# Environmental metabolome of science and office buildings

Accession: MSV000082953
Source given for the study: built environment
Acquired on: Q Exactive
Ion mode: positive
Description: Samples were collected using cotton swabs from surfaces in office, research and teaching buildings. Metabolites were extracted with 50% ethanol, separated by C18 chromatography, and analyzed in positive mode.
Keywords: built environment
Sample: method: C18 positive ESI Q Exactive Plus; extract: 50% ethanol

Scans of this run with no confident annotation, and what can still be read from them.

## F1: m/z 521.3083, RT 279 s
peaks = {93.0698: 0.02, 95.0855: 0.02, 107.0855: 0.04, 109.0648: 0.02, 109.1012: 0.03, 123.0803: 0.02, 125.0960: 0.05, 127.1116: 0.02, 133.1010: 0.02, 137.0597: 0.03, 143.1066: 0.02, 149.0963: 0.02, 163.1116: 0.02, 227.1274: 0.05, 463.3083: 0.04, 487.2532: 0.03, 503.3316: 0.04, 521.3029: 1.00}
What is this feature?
Low-mass fragments fit 163.1116 C11H15O+, 149.0963 C10H13O+, 143.1066 C8H15O2+, 137.0597 C8H9O2+, 133.1010 C10H13+, 127.1116 C8H15O+, 123.0803 C8H11O+, 109.1012 C8H13+, 109.0648 C7H9O+, 107.0855 C8H11+, 95.0855 C7H11+, 93.0698 C7H9+. No formula scored well. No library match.

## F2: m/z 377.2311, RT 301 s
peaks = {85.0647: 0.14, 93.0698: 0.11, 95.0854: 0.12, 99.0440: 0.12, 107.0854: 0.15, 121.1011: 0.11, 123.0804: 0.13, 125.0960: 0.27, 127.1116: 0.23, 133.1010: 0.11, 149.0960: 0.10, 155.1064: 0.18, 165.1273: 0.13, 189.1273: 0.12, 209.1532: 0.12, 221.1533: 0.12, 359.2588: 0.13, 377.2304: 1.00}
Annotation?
Best ion formula, uncertain: C22H33O5+. Confidence 0.84.
Peak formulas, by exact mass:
- 85.0647: C5H9O+
- 93.0698: C7H9+
- 95.0854: C7H11+
- 99.0440: C5H7O2+
- 107.0854: C8H11+
- 123.0804: C8H11O+
- 127.1116: C8H15O+
- 133.1010: C10H13+
- 149.0960: C10H13O+
- 155.1064: C9H15O2+
- 165.1273: C11H17O+
- 189.1273: C13H17O+ (loss of C9H16O4)
- 209.1532: C13H21O2+ (loss of C9H12O3)
- 221.1533: C14H21O2+ (loss of C8H12O3)
- 377.2304: precursor

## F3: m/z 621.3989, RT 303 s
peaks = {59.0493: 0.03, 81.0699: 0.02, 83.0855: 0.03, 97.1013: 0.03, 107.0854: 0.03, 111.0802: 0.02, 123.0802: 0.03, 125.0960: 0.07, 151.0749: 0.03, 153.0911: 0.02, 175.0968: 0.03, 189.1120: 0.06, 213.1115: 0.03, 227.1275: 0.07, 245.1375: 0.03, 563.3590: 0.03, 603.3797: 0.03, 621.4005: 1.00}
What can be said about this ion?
Formula candidates: C35H57O9+ (95% of fragment height). If right, neutral C35H56O9, [M+H]+. Under C35H57O9+: peaks explained: 563.3590 C32H51O8+, 245.1375 C12H21O5+, 227.1275 C12H19O4+, 213.1115 C11H17O4+, 189.1120 C9H17O4+, 175.0968 C8H15O4+, 153.0911 C9H13O2+, 151.0749 C9H11O2+, 123.0802 C8H11O+, 111.0802 C7H11O+, 107.0854 C8H11+, 97.1013 C7H13+, 83.0855 C6H11+, 81.0699 C6H9+, 59.0493 C3H7O+. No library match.

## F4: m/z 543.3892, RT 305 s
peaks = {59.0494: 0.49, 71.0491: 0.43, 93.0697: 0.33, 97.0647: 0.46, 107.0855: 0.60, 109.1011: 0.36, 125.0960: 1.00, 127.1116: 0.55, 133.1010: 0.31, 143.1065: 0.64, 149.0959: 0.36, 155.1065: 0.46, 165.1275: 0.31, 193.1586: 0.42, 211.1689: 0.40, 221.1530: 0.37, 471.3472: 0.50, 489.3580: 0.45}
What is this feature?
Best ion formula, uncertain: C30H55O8+. Confidence 0.51.
Peak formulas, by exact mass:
- 59.0494: C3H7O+
- 71.0491: C4H7O+
- 93.0697: C7H9+
- 97.0647: C6H9O+
- 107.0855: C8H11+
- 109.1011: C8H13+
- 127.1116: C8H15O+
- 133.1010: C10H13+
- 143.1065: C8H15O2+
- 149.0959: C10H13O+
- 155.1065: C9H15O2+
- 165.1275: C11H17O+
- 193.1586: C13H21O+
- 211.1689: C13H23O2+
- 221.1530: C14H21O2+
- 471.3472: C30H47O4+ (loss of H8O4)
- 489.3580: C30H49O5+ (loss of 3 H2O)
Structure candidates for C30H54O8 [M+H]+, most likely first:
- CC(C)(O)C1CCC(C)(C2CCC(C)(C(O)CCC(O)C3(C)CCC(C4(C)CCC(C(C)(C)O)O4)O3)O2)O1, p=7%
- CC(C)(O)C1CCC(C)(C(O)CCC(C)(O)C2CCC3OC(C4(C)CCC(C(C)(C)O)O4)CCC3(C)O2)O1 (in silico), p=7%
- not listed, p=86%

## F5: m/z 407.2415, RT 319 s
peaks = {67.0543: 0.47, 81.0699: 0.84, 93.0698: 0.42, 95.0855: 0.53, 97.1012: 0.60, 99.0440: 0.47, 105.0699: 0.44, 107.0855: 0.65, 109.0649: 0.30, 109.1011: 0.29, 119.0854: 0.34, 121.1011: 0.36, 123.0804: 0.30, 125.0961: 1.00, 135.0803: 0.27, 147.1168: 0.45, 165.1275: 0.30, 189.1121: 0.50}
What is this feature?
Best ion formula, uncertain: C23H35O6+. A better scan would help confirm this. Confidence 0.56.
Peak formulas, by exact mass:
- 67.0543: C5H7+
- 81.0699: C6H9+
- 93.0698: C7H9+
- 95.0855: C7H11+
- 97.1012: C7H13+
- 99.0440: C5H7O2+
- 105.0699: C8H9+
- 107.0855: C8H11+
- 109.0649: C7H9O+
- 109.1011: C8H13+
- 119.0854: C9H11+
- 123.0804: C8H11O+
- 135.0803: C9H11O+
- 147.1168: C11H15+
- 165.1275: C11H17O+
- 189.1121: C9H17O4+

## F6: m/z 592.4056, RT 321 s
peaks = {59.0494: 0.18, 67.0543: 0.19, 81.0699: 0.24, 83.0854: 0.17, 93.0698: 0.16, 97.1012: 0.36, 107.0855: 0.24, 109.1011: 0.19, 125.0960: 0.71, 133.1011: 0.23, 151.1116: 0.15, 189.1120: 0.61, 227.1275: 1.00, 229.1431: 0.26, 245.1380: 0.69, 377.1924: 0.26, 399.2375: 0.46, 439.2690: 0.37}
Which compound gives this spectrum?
Best ion formula, uncertain: C30H58NO10+. Another ion of the same compound would help confirm this. Confidence 0.64.
Peak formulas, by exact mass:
- 59.0494: C3H7O+
- 67.0543: C5H7+
- 81.0699: C6H9+
- 83.0854: C6H11+
- 93.0698: C7H9+
- 97.1012: C7H13+
- 107.0855: C8H11+
- 109.1011: C8H13+
- 133.1011: C10H13+
- 151.1116: C10H15O+
- 189.1120: C9H17O4+
- 227.1275: C12H19O4+
- 229.1431: C12H21O4+
- 245.1380: C12H21O5+

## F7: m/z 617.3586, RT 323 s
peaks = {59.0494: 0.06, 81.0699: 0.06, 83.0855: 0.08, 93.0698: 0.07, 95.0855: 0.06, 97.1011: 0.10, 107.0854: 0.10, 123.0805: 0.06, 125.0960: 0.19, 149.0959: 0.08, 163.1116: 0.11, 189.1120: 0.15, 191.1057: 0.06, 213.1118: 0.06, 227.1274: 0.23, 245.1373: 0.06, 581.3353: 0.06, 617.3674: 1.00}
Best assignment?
Low-mass fragments fit 163.1116 C11H15O+, 149.0959 C10H13O+, 123.0805 C8H11O+, 107.0854 C8H11+, 97.1011 C7H13+, 95.0855 C7H11+, 93.0698 C7H9+, 83.0855 C6H11+, 81.0699 C6H9+, 59.0494 C3H7O+. Formula candidates: C37H49N2O6+ (91% of fragment height). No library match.

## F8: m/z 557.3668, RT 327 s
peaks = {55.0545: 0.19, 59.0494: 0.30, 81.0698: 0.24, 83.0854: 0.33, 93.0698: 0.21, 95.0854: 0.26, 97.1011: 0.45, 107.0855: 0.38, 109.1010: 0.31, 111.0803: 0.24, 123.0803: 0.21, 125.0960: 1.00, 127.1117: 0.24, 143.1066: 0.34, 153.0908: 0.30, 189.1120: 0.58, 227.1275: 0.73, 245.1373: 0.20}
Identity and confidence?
Ion C30H53O9+, likely [M+H]+ of C30H52O9; structure open. Confidence 0.72.
Peak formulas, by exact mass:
- 55.0545: C4H7+
- 59.0494: C3H7O+
- 81.0698: C6H9+
- 83.0854: C6H11+
- 93.0698: C7H9+
- 95.0854: C7H11+
- 97.1011: C7H13+
- 107.0855: C8H11+
- 109.1010: C8H13+
- 111.0803: C7H11O+
- 123.0803: C8H11O+
- 127.1117: C8H15O+
- 143.1066: C8H15O2+
- 153.0908: C9H13O2+
- 189.1120: C9H17O4+
- 227.1275: C12H19O4+
- 245.1373: C12H21O5+
